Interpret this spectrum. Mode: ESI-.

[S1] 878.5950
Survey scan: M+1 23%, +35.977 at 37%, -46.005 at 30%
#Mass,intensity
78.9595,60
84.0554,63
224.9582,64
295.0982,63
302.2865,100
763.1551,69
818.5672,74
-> Tentative composition C49H85NO10P-. Retention 16.0 min. Collision energy 40.

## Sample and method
Organism or sample type: Mus musculus
Instrument: Thermo Q Exactive HF hybrid Orbitrap
Preparation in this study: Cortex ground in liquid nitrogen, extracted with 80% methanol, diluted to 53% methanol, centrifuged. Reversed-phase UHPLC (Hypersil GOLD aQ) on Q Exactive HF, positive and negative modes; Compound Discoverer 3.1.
Genotype: FMR1 knockout
Material: anterior cingulate cortex
Sample: sample source: Anterior Cingulate Cortex; chromatography: Reversed phase; Thermo Hypersil GOLD aQ (100 x 2.1mm,1.9um); treatment: KO
Dataset: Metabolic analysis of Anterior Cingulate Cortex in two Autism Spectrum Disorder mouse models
